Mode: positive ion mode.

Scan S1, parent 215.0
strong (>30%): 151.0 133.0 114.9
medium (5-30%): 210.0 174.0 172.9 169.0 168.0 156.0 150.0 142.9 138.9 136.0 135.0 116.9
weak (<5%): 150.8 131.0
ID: Reads as inorganic or metal-containing ion. Retention 1.1 min.

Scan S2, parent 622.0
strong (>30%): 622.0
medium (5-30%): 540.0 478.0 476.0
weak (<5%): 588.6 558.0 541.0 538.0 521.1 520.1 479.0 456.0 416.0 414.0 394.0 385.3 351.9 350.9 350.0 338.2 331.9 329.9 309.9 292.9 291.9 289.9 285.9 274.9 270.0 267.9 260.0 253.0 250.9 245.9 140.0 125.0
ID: Reads as inorganic or metal-containing ion. Retention 1.1 min.

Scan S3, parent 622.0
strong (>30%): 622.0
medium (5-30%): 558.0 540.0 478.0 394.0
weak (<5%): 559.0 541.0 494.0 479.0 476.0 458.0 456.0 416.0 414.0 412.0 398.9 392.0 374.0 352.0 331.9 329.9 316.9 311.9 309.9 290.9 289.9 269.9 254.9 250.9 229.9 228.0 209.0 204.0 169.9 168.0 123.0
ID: Reads as inorganic or metal-containing ion. Retention 1.1 min.

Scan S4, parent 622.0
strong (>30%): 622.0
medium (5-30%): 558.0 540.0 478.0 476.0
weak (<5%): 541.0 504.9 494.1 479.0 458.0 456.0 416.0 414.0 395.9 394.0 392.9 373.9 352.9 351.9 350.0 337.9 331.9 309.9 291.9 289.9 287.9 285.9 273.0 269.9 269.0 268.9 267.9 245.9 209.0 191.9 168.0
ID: Reads as inorganic or metal-containing ion. Retention 1.2 min.

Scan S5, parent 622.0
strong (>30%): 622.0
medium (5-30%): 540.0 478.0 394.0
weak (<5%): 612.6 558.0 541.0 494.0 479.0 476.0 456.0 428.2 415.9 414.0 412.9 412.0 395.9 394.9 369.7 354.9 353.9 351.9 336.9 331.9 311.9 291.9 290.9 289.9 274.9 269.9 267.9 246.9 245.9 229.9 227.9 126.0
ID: Reads as inorganic or metal-containing ion. Retention 1.2 min.

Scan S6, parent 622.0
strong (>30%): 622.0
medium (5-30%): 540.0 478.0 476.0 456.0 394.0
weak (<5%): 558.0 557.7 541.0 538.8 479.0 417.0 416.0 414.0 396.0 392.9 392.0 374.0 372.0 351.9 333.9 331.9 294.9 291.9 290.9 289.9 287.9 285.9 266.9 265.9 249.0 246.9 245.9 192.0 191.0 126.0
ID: Reads as inorganic or metal-containing ion. Retention 1.2 min.

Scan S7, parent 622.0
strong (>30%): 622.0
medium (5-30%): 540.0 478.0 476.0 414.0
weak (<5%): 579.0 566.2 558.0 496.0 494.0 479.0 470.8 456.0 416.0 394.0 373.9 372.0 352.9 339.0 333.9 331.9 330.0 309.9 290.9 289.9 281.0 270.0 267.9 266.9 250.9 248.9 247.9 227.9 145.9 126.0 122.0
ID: Reads as inorganic or metal-containing ion. Retention 1.2 min.

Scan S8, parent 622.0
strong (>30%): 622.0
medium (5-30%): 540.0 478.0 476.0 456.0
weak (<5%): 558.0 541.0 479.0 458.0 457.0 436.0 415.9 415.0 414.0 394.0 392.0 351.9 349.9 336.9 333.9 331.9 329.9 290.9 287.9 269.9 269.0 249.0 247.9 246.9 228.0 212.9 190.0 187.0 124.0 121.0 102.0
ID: Reads as inorganic or metal-containing ion. Retention 1.3 min.

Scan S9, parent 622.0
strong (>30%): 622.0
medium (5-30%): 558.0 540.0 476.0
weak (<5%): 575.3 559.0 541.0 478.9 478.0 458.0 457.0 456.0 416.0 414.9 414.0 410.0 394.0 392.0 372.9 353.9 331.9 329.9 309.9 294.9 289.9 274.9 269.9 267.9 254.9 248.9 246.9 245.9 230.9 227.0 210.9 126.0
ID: Reads as inorganic or metal-containing ion. Retention 1.3 min.

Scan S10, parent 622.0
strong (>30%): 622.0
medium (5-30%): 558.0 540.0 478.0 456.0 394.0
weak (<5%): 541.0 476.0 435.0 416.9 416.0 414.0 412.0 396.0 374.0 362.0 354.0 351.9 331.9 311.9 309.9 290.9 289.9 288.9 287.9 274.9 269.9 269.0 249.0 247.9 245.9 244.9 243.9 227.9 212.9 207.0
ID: Reads as inorganic or metal-containing ion. Retention 1.3 min.

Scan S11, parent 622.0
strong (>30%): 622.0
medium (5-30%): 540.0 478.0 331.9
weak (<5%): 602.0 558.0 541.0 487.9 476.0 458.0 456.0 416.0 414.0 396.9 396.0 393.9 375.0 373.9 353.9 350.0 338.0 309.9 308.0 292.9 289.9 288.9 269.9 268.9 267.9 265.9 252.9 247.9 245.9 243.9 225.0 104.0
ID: Reads as inorganic or metal-containing ion. Retention 1.3 min.

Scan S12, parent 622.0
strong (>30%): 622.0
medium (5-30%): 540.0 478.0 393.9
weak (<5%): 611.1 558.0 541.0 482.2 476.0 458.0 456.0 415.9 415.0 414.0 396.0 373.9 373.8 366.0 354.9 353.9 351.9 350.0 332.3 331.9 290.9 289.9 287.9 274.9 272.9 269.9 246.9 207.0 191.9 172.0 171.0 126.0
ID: Reads as inorganic or metal-containing ion. Retention 1.3 min.

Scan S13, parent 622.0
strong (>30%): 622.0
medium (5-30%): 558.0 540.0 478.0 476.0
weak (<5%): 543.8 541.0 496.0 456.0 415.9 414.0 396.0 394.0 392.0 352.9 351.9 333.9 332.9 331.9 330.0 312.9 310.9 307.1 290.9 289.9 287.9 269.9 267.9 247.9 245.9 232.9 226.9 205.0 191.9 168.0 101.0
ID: Reads as inorganic or metal-containing ion. Retention 1.4 min.

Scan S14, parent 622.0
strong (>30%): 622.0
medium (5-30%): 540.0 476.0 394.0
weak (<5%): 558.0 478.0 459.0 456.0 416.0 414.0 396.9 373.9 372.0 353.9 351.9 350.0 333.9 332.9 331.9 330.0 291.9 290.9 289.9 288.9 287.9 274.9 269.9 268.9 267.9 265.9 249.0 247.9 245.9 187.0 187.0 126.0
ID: Reads as inorganic or metal-containing ion. Retention 1.4 min.

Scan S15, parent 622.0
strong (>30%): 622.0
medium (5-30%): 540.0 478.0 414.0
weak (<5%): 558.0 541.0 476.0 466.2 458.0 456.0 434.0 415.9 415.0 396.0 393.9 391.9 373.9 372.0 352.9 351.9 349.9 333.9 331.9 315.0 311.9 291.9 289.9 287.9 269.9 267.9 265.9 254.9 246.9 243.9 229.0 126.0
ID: Reads as inorganic or metal-containing ion. Retention 1.4 min.

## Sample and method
Acquired on: microTOF LC
Run type: blank
Method: microTOF LC
Dataset: Freshwater Cyanobacteria Crudes and Fractions University of Hawaii at Manoa
